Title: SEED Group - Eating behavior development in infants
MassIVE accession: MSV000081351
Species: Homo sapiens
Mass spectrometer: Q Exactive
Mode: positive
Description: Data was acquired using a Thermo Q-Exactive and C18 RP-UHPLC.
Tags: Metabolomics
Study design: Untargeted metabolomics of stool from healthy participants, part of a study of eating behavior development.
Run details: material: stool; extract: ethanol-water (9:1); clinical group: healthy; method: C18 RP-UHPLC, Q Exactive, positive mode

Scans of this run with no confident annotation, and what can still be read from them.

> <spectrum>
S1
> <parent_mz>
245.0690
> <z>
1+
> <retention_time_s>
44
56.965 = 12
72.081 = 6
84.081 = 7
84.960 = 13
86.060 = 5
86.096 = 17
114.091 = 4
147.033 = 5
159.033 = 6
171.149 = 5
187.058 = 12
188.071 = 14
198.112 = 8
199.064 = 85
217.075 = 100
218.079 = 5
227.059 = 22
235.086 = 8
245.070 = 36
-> Reads as metal adduct ion.

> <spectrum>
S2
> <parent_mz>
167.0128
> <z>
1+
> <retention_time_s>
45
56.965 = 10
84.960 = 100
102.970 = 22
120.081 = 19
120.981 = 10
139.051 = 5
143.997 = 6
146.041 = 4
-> Reads as calcium adduct ion (CaC5H7N2O2+).

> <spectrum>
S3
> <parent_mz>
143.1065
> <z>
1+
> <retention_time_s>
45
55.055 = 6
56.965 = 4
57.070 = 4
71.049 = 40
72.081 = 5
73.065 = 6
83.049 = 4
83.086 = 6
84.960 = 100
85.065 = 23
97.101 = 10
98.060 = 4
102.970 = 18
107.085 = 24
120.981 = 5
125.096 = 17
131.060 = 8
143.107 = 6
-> Composition C8H15O2+; not identified further. Much of the strong signal is not assigned to this ion.

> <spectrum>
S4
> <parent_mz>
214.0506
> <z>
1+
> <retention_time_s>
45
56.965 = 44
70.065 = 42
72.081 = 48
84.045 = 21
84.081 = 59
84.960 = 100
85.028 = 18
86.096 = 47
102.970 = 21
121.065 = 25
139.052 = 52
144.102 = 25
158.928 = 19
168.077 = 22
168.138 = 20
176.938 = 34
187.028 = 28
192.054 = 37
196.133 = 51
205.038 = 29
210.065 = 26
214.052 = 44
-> No confident formula. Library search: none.

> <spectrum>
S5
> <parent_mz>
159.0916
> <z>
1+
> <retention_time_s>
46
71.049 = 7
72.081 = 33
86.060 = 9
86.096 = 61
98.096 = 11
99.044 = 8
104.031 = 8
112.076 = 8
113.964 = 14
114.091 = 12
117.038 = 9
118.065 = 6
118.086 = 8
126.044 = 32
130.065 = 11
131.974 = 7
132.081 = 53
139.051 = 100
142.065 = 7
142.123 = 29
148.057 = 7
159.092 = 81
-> Tentative composition C10H11N2+. A better scan would help confirm this. Much of the strong signal is not assigned to this ion.

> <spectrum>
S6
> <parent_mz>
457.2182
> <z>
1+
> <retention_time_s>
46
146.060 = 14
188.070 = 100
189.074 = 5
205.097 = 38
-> Tentative composition C21H33N2O9+. A better scan would help confirm this.
Fragment ions: 146.060: C9H8NO+; 188.070: C11H10NO2+; 205.097: C11H13N2O2+

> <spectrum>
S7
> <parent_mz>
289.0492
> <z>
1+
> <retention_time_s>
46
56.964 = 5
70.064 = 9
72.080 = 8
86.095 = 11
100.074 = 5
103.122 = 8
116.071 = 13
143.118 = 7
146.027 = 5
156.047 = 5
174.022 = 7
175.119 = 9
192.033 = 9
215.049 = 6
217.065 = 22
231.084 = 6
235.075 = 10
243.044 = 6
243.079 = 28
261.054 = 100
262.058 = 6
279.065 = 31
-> Precursor loses CO to 261.054. Fragments with one fitting formula: 116.071 C5H10NO2+, 72.080 C4H10N+, 70.064 C4H8N+. No confident formula. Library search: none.

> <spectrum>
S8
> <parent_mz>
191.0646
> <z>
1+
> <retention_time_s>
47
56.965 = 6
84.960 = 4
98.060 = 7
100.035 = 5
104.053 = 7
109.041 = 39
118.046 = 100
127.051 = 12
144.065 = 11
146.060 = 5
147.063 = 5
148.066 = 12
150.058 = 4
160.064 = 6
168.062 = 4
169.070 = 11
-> Fragments with one fitting formula: 144.065 C6H10NO3+. No confident formula. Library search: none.

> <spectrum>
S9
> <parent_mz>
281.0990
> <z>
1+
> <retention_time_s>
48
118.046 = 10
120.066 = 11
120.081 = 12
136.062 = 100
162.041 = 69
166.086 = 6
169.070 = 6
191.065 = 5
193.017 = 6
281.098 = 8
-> [M+H]+ of C10H12N6O4; best candidate, uncertain: 3-hydroxy-2-(7H-purin-6-ylcarbamoylamino)butanoic acid, CC(O)C(NC(=O)Nc1ncnc2nc[nH]c12)C(=O)O.
Fragment ions: 120.066: C4H10NO3+ loss of C6H3N5O; 136.062: C5H6N5+ loss of C5H7NO4; 162.041: C6H4N5O+ loss of C4H9NO3; 281.098: C10H13N6O4+ precursor
Ranked candidates for C10H12N6O4 [M+H]+: 3-hydroxy-2-(7H-purin-6-ylcarbamoylamino)butanoic acid, CC(O)C(NC(=O)Nc1ncnc2nc[nH]c12)C(=O)O: 0.62; something else: 0.38

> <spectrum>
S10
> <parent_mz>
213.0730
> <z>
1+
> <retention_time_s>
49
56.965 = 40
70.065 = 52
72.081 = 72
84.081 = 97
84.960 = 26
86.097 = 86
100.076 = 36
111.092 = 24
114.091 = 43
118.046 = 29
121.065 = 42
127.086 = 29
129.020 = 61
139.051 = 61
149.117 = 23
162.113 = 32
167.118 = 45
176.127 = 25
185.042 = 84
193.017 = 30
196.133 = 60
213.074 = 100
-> Precursor loses C2H4 to 185.042. Fragments with one fitting formula: 70.065 C4H8N+. Often a marker: 70.065 (proline immonium); isomers are possible. No confident formula. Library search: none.

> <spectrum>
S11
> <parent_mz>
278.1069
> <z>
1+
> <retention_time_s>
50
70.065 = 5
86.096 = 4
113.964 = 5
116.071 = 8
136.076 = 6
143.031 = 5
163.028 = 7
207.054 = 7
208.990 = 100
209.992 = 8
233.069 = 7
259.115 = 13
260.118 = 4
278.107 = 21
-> Fragments with one fitting formula: 116.071 C5H10NO2+, 70.065 C4H8N+. No confident formula. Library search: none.

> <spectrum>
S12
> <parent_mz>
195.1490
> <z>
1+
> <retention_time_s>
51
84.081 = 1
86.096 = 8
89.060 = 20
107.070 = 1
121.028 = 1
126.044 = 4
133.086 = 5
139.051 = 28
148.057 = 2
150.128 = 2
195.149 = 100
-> Tentative composition C11H19N2O+. A better scan would help confirm this.

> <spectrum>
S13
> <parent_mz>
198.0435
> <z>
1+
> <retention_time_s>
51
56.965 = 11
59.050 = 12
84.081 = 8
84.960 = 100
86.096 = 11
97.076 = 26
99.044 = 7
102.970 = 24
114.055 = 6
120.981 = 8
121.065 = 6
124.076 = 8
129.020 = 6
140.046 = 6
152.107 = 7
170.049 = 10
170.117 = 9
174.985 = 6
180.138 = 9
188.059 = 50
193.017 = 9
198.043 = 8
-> Reads as calcium adduct ion (CaC7H12NO3+).

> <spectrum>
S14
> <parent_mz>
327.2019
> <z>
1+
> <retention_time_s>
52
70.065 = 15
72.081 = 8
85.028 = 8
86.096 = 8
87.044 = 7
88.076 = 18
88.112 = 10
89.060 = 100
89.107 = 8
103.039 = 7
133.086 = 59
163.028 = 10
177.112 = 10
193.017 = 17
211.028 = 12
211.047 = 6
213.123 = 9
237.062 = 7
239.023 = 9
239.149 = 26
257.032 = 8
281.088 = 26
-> Fragments with one fitting formula: 103.039 C4H7O3+, 89.107 C4H13N2+, 89.060 C4H9O2+, 88.112 C5H14N+, 88.076 C4H10NO+, 87.044 C4H7O2+, 86.096 C5H12N+, 85.028 C4H5O2+, 72.081 C4H10N+, 70.065 C4H8N+. Often a marker: 89.060 (polyethylene glycol unit), 70.065 (proline immonium); isomers are possible. Candidate ion formulas, none certain: C15H27N4O4+ (69% of fragment height). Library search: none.

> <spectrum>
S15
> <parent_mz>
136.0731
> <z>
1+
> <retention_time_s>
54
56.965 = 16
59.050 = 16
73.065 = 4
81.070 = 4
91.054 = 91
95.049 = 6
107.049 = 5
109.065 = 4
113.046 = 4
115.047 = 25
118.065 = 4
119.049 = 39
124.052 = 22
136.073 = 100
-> Composition C6H11NNaO+; not identified further. Another ion of the same compound would help confirm this.

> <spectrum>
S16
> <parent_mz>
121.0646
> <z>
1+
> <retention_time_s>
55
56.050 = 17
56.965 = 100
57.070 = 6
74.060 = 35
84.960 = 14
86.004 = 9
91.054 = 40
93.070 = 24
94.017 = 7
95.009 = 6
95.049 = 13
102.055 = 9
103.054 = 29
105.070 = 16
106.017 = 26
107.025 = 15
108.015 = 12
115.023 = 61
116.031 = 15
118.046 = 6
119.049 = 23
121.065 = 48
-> Composition C8H9O+; not identified further. Much of the strong signal is not assigned to this ion.

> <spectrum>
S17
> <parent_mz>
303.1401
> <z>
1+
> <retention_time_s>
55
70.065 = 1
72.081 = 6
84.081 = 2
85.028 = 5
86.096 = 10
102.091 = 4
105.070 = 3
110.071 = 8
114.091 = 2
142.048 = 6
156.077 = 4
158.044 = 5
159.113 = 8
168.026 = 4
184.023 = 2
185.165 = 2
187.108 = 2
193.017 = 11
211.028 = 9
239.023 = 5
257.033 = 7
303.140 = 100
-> Fragments with one fitting formula: 105.070 C8H9+, 102.091 C5H12NO+, 86.096 C5H12N+, 85.028 C4H5O2+, 84.081 C5H10N+, 72.081 C4H10N+, 70.065 C4H8N+. Often a marker: 86.096 (leucine or isoleucine immonium), 84.081 (lysine or pipecolate immonium); isomers are possible. No confident formula. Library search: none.

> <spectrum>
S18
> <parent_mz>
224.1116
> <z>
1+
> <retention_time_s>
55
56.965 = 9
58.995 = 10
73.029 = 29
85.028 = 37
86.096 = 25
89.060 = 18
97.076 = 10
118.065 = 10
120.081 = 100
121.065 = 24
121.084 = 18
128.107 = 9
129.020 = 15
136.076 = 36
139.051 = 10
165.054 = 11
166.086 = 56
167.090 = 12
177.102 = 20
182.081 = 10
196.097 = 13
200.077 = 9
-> Fragments with one fitting formula: 136.076 C8H10NO+, 121.065 C8H9O+, 120.081 C8H10N+, 118.065 C8H8N+, 97.076 C5H9N2+, 89.060 C4H9O2+, 86.096 C5H12N+, 73.029 C3H5O2+. Often a marker: 136.076 (tyrosine immonium), 120.081 (phenylalanine immonium), 89.060 (polyethylene glycol unit); isomers are possible. No confident formula. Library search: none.

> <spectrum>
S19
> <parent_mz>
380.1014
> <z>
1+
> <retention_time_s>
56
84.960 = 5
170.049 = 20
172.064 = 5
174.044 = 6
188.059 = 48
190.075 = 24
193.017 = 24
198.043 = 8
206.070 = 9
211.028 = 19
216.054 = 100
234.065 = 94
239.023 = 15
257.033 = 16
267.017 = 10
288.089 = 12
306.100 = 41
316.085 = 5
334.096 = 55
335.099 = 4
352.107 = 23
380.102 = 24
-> Reads as calcium adduct ion (CaC16H22NO7+).

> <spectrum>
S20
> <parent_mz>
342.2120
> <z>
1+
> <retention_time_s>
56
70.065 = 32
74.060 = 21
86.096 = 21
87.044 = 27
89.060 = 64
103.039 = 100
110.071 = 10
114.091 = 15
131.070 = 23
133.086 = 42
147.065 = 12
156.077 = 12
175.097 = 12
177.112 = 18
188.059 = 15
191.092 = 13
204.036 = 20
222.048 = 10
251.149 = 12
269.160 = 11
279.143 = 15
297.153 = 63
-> Tentative composition C14H32NO8+. A better scan would help confirm this.
Fragment ions: 87.044: C4H7O2+; 89.060: C4H9O2+; 103.039: C4H7O3+; 131.070: C6H11O3+; 147.065: C6H11O4+ loss of C8H21NO4; 175.097: C8H15O4+ loss of C6H17NO4; 177.112: C8H17O4+ loss of C6H15NO4; 251.149: C11H23O6+ loss of C3H9NO2; 269.160: C11H25O7+ loss of C3H7NO; 279.143: C12H23O7+ loss of C2H9NO; 297.153: C12H25O8+ loss of C2H7N

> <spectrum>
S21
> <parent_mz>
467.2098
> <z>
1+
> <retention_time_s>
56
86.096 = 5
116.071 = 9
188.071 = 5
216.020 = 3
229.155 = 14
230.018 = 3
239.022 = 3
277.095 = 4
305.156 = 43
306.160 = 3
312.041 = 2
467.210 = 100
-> Precursor loses C6H10O5 to 305.156. Fragments with one fitting formula: 116.071 C5H10NO2+, 86.096 C5H12N+. No confident formula. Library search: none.

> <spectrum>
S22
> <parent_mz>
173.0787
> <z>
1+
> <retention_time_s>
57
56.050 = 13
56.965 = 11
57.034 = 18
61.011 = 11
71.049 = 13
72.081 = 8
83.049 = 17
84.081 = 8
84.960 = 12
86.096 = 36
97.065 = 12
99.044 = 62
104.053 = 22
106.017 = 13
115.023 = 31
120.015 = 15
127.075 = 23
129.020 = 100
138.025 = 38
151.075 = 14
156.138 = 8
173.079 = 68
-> Fragments with one fitting formula: 56.050 C3H6N+. No confident formula. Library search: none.
